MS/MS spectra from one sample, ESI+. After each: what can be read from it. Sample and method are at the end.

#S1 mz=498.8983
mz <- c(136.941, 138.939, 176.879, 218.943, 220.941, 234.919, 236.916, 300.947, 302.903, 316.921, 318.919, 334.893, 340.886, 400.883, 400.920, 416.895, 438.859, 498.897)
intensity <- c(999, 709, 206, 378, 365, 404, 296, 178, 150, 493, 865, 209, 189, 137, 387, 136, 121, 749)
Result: Reads as inorganic or metal-containing ion. It comes off at 0.4 min.

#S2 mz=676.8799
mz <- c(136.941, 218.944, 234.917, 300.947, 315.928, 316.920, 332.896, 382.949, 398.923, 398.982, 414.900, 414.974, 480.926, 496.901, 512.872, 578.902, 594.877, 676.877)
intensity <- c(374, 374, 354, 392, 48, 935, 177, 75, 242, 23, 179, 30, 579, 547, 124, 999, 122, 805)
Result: Reads as inorganic or metal-containing ion. It comes off at 0.4 min.

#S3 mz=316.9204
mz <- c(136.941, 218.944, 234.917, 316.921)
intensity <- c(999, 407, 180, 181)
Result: Likely salt cluster ion: C4H9O8PNaK2+. It comes off at 0.4 min.

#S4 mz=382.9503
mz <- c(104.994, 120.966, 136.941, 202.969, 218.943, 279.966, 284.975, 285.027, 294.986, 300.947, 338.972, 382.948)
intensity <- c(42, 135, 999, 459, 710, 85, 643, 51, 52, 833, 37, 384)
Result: Reads as inorganic or metal-containing ion. It comes off at 0.4 min.

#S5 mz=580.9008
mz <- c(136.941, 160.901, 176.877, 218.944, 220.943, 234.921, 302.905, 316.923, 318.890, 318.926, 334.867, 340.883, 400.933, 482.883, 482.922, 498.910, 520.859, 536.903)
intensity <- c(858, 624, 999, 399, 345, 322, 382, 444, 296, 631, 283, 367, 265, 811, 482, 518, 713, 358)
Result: Reads as inorganic or metal-containing ion. It comes off at 0.4 min.

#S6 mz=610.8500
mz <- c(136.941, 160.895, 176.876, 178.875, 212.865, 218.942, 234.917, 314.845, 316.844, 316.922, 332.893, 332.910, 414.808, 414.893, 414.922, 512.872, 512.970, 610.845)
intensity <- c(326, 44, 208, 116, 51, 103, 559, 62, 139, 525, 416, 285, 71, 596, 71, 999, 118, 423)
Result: Reads as inorganic or metal-containing ion. It comes off at 0.5 min.

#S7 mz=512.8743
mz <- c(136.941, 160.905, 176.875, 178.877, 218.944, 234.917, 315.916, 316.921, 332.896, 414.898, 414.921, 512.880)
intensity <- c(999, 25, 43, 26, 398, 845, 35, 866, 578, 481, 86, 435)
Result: Reads as inorganic or metal-containing ion. It comes off at 0.4 min.

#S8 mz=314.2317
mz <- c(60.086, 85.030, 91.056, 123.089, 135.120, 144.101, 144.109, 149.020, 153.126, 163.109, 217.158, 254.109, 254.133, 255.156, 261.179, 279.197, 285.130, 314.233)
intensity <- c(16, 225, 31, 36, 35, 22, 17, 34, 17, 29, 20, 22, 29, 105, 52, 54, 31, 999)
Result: Composition C17H32NO4+; not identified further. It comes off at 0.5 min.

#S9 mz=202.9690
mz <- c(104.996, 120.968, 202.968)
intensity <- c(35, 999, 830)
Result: Likely salt cluster ion: C2H6O6PNa2+. It comes off at 0.4 min.

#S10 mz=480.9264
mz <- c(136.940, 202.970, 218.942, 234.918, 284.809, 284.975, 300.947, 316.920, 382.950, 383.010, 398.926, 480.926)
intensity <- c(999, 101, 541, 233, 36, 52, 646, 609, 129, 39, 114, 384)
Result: Reads as inorganic or metal-containing ion. It comes off at 0.4 min.

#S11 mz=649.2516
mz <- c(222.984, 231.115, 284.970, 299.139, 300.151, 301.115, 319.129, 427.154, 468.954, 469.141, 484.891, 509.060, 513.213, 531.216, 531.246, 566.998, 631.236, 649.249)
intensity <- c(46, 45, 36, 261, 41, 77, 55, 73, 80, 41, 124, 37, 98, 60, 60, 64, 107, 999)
ion <- c("C4H3N2O9+", NA, NA, "C17H19N2O3+", "C20H18N3+", "C11H17N4O6+", "C16H19N2O5+", "C27H23O5+", NA, "C27H21N2O6+ (loss of C6H16N2O4)", NA, NA, NA, "C30H31N2O7+ (loss of C3H6N2O3)", NA, NA, NA, "C33H37N4O10+ precursor")
Result: C33H37N4O10+; most likely C33H36N4O10 as [M+H]+. No structure assigned. A better scan would help confirm this. It comes off at 0.4 min.

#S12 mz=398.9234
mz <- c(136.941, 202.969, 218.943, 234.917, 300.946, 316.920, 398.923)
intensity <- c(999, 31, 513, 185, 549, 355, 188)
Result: Reads as inorganic or metal-containing ion. It comes off at 0.4 min.

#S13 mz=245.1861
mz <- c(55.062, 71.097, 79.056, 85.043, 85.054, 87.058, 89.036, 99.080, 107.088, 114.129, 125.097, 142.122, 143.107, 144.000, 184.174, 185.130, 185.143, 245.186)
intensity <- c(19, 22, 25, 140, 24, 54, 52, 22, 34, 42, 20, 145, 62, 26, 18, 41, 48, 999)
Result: Best ion formula, uncertain: C12H25N2O3+. It comes off at 0.5 min.

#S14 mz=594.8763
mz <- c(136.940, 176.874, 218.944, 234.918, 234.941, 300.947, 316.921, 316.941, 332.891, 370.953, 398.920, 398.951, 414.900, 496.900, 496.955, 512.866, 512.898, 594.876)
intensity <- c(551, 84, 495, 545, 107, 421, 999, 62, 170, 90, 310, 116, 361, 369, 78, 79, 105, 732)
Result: Reads as inorganic or metal-containing ion. It comes off at 0.5 min.

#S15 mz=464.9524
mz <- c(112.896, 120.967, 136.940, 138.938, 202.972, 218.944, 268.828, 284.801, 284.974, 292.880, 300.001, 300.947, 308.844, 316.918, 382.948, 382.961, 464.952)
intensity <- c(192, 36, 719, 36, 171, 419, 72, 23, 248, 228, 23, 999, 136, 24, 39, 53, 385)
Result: Reads as inorganic or metal-containing ion. It comes off at 0.4 min.

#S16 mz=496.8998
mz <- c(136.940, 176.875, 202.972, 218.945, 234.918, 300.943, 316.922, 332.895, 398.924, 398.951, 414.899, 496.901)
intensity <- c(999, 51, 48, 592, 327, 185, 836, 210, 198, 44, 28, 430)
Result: Reads as inorganic or metal-containing ion. It comes off at 0.4 min.

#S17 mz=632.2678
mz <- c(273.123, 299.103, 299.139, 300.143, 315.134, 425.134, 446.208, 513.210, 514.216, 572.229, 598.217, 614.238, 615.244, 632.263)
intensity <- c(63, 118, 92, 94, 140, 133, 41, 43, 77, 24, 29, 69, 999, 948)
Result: Losses from the precursor: NH3 to 615.244. Formula candidates: C24H46N3O14S+ 0.15. It comes off at 0.3 min.

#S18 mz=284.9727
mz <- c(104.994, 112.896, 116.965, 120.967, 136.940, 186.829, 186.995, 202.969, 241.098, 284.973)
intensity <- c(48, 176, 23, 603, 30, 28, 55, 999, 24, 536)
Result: Reads as inorganic or metal-containing ion. It comes off at 0.4 min.

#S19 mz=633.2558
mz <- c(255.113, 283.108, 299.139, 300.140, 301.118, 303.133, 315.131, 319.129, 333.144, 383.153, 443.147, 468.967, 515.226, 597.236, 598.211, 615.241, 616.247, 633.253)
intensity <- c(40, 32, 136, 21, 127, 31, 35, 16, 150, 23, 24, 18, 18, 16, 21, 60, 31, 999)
ion <- c("C15H15N2O2+", "C16H15N2O3+", "C17H19N2O3+", NA, "C16H17N2O4+", "C16H19N2O4+", "C12H19N4O6+", "C16H19N2O5+", "C17H21N2O5+", NA, NA, NA, NA, "C33H33N4O7+ (loss of 2 H2O)", NA, NA, NA, "C33H37N4O9+ precursor")
Result: C33H37N4O9+; most likely C33H36N4O9 as [M+H]+. No structure assigned. Class: Tetrapyrroles and derivatives. It comes off at 0.4 min.

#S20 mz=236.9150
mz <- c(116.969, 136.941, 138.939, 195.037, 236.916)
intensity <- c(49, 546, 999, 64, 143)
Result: Reads as inorganic or metal-containing ion. A better scan would help confirm this. It comes off at 0.4 min.

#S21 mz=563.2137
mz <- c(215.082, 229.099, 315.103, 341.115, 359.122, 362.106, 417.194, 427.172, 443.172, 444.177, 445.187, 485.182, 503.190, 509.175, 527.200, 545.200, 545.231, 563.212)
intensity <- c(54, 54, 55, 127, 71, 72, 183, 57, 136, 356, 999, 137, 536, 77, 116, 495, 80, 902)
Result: Formula candidates: C30H32FN4O4S+ 0.12. It comes off at 0.4 min.

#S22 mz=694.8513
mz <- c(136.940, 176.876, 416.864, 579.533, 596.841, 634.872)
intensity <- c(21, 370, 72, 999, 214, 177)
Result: Reads as inorganic or metal-containing ion. It comes off at 0.5 min.

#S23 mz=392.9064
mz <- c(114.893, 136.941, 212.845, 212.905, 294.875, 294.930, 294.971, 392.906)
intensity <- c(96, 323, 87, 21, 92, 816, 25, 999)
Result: Reads as inorganic or metal-containing ion. It comes off at 0.4 min.

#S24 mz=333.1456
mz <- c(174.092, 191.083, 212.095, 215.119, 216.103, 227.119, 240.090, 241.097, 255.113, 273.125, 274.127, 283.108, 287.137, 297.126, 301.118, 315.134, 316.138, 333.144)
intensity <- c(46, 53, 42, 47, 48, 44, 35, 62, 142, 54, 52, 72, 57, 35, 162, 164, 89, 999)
ion <- c("C11H12NO+ (loss of C6H9NO4)", NA, "C13H12N2O+•", "C13H15N2O+ (loss of C4H6O4)", "C13H14NO2+ (loss of C4H7NO3)", "C14H15N2O+ (loss of C3H6O4)", "C14H12N2O2+•", "C14H13N2O2+ (loss of C3H8O3)", "C15H15N2O2+ (loss of C2H6O3)", NA, NA, "C16H15N2O3+ (loss of CH6O2)", NA, NA, "C16H17N2O4+ (loss of CH4O)", "C17H19N2O4+ (loss of H2O)", NA, "C17H21N2O5+ precursor")
Result: Best ion formula, uncertain: C17H21N2O5+. May be an in-source fragment. It comes off at 0.4 min.

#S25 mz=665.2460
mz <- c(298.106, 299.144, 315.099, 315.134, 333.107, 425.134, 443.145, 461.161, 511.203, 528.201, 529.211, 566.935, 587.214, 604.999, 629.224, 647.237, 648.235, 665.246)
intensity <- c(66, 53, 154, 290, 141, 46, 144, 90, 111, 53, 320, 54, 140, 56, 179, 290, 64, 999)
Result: Losses from the precursor: H2O to 647.237. Formula candidates: C36H38N2NaO9+ 0.16. It comes off at 0.4 min.

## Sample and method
Source given for the study: Homo sapiens/Rattus norvegicus
Sample: method: QTOF positive mode
Dataset: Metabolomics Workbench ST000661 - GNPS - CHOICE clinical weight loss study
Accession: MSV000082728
